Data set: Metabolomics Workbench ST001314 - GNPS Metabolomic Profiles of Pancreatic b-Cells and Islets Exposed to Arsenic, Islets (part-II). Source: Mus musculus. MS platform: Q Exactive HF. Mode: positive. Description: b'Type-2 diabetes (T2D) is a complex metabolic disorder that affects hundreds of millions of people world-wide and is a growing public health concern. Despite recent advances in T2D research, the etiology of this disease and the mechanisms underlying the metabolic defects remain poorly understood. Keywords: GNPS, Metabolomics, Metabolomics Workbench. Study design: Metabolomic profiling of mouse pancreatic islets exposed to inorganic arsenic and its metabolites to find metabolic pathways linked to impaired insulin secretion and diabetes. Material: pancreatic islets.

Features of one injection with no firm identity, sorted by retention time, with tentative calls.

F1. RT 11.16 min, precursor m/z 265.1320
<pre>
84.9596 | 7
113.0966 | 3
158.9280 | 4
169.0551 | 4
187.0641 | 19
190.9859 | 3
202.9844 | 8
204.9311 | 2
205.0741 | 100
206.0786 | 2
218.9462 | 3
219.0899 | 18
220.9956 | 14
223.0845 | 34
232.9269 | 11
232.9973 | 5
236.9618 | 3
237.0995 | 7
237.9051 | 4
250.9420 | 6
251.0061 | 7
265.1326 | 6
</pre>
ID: Precursor loses C3H6 to 223.0845, C2H6O to 219.0899.

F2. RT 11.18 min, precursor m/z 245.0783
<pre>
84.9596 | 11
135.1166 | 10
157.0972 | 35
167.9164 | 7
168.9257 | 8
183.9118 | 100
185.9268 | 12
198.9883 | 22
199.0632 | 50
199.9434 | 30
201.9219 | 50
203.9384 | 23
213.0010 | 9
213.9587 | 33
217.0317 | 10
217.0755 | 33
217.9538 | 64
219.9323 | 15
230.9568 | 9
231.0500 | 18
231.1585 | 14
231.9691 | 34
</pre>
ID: Composition C12H14NaO4+; not identified further. This ion alone may not settle the call. Much of the strong signal is not assigned to this ion.

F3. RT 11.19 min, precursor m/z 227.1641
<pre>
57.0700 | 2
84.9597 | 14
90.9765 | 27
130.9056 | 4
131.9059 | 3
134.9588 | 4
153.0911 | 6 C9H13O2+ loss of C4H10O
158.9640 | 4
168.9242 | 3
180.9659 | 4
182.9896 | 4
186.9342 | 4
195.0980 | 4
198.9832 | 2
203.9378 | 5
209.1530 | 100 C13H21O2+ loss of H2O
210.1561 | 5
212.9448 | 2
212.9985 | 3
227.1637 | 7 precursor
</pre>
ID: C13H23O3+; most likely C13H22O3 as [M+H]+. No structure assigned.

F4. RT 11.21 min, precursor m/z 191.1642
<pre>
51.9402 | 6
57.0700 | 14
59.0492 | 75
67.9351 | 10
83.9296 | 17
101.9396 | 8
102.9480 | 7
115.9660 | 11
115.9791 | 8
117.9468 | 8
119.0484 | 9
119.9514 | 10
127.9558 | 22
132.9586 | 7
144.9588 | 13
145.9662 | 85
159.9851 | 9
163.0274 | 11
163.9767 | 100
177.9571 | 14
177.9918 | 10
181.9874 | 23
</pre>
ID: Best ion formula, uncertain: C10H23O3+. This spectrum alone may not be enough to confirm it. Much of the strong signal is not assigned to this ion.

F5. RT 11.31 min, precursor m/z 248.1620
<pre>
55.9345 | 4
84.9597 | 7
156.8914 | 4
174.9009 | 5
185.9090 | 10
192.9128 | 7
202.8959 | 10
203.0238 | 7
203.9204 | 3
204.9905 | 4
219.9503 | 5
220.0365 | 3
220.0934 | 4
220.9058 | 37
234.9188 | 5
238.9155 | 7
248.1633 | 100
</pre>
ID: Composition C13H23NNaO2+; not identified further. This ion alone may not settle the call.

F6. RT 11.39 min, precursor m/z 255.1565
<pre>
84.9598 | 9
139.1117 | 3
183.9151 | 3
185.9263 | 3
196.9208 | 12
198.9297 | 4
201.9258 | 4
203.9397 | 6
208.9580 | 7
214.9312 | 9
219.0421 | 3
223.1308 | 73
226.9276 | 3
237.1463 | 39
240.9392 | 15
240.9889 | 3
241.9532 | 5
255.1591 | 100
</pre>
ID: Candidate ion formulas, none certain: C12H24NaO4+ 0.37. Precursor loses H2O to 237.1463, CH4O to 223.1308.

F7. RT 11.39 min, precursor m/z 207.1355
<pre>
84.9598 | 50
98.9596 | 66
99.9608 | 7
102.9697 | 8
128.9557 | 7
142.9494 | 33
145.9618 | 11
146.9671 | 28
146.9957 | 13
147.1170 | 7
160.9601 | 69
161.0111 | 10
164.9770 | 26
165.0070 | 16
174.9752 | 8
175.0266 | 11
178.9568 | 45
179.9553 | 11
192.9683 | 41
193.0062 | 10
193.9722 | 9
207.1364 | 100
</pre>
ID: Unassigned.

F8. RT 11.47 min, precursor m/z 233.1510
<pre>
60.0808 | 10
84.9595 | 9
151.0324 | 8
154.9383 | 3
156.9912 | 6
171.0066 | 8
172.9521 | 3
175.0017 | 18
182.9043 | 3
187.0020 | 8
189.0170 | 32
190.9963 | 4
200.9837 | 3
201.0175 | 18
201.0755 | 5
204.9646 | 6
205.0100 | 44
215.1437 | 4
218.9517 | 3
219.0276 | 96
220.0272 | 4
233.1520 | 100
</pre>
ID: Best ion formula, uncertain: C13H22NaO2+. This ion alone may not settle the call. Much of the strong signal is not assigned to this ion.

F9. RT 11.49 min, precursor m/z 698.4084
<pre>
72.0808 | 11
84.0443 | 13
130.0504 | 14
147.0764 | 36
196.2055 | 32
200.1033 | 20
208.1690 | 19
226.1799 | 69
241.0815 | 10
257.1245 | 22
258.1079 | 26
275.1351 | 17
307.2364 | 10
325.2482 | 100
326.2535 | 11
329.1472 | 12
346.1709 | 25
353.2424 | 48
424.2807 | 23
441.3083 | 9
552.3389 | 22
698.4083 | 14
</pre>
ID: Unassigned.

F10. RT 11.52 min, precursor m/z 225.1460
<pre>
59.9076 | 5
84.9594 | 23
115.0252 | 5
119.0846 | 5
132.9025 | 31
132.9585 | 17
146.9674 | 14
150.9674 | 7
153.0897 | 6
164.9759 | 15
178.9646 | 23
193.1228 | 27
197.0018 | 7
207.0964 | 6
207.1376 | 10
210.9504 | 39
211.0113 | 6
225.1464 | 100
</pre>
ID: Best ion formula, uncertain: C11H22NaO3+. Much of the strong signal is not assigned to this ion.

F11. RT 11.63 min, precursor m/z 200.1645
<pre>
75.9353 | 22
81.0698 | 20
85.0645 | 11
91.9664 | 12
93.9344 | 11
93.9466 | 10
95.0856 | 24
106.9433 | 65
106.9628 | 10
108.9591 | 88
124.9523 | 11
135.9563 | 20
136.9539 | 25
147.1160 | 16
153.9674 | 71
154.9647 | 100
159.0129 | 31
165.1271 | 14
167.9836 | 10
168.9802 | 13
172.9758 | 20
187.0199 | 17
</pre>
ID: Best ion formula, uncertain: C11H22NO2+. Much of the strong signal is not assigned to this ion.

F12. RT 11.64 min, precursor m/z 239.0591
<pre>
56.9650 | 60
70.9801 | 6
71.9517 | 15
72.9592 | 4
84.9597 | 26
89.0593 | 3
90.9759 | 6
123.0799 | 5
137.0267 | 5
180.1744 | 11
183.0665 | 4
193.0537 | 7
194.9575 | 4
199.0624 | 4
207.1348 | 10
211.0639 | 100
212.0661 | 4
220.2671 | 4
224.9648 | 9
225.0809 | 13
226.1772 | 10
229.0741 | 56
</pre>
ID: Probably not a sample metabolite as such: calcium adduct ion, CaC10H15O4+.

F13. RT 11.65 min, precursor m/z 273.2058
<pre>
67.0545 | 6 C5H7+
69.0700 | 7 C5H9+
81.0699 | 18 C6H9+
83.0856 | 15 C6H11+
93.0698 | 7 C7H9+
95.0856 | 17 C7H11+
97.0649 | 8 C6H9O+
97.1011 | 13 C7H13+
107.0858 | 17 C8H11+
109.1015 | 7 C8H13+
111.0807 | 6 C7H11O+
121.1011 | 13 C9H13+
125.0964 | 6 C8H13O+
131.0855 | 6 C10H11+
149.1324 | 5 C11H17+
163.1481 | 62 C12H19+
173.1324 | 29 C13H17+
181.1585 | 39 C12H21O+ loss of C3H8O3
191.1424 | 10 C13H19O+ loss of C2H10O3
209.1534 | 8 C13H21O2+ loss of C2H8O2
213.1844 | 9 C13H25O2+ loss of C2H4O2
259.1902 | 100 C14H27O4+ loss of CH2
</pre>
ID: C15H29O4+; most likely C15H28O4 as [M+H]+. No structure assigned.
Possible structures for C15H28O4 [M+H]+ (probability): Dimethyl brassylate, COC(=O)CCCCCCCCCCCC(=O)OC 0.15; not listed 0.85

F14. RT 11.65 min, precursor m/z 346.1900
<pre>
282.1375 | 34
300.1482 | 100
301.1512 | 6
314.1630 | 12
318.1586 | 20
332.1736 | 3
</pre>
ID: Precursor loses C2H4 to 318.1586, CH4O to 314.1630, C2H6O to 300.1482.

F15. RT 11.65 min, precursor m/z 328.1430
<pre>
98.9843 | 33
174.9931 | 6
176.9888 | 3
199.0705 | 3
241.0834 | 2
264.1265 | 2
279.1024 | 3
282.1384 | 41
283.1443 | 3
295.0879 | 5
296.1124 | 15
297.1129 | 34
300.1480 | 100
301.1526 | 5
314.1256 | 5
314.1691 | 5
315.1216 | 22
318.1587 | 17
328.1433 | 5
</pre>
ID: Precursor loses CO to 300.1480, CH2O2 to 282.1384.

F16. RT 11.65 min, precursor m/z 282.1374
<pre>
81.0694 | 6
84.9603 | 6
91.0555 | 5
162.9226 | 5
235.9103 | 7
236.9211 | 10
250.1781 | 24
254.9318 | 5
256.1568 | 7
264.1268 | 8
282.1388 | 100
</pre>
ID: Precursor loses H2O to 264.1268.

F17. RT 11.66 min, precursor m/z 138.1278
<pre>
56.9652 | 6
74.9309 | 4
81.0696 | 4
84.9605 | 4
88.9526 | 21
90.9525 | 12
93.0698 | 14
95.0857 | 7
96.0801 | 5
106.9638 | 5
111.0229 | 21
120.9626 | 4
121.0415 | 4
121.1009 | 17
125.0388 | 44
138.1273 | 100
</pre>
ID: Best ion formula, uncertain: C9H16N+.

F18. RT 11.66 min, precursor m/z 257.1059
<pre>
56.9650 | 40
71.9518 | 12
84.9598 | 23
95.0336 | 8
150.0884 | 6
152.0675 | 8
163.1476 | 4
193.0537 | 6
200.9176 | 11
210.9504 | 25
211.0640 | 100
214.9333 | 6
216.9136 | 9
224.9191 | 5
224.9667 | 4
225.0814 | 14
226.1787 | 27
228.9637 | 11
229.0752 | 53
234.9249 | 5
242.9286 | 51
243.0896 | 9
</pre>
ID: Precursor loses C2H4 to 229.0752, C2H6O to 211.0640.

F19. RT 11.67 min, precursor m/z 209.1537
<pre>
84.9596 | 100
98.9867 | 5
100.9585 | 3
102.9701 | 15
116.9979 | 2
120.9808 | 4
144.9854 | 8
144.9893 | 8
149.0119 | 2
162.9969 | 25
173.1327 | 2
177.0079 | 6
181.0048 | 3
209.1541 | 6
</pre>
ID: Best ion formula, uncertain: C13H21O2+. A better scan would help confirm this. Much of the strong signal is not assigned to this ion.

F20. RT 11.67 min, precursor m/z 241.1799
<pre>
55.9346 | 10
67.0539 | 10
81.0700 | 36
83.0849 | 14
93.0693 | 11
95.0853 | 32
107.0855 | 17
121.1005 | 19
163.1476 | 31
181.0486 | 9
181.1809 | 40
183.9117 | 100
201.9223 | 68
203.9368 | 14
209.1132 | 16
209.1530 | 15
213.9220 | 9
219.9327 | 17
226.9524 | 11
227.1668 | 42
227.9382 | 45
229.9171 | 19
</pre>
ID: Composition C14H25O3+; not identified further. This ion alone may not settle the call.

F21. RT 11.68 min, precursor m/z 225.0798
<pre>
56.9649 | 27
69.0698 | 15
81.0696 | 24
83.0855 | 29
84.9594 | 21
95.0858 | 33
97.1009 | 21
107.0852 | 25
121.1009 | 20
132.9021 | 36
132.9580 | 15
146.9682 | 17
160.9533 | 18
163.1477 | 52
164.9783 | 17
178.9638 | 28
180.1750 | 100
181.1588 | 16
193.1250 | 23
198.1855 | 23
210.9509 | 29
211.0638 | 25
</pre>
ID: No annotation.

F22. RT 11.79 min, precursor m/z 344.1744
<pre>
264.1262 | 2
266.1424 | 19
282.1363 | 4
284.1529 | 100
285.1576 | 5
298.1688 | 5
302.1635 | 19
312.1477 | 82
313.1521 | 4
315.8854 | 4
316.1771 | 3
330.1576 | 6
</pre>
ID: Precursor loses CH4O to 312.1477, C2H2O to 302.1635, C2H4O2 to 284.1529.
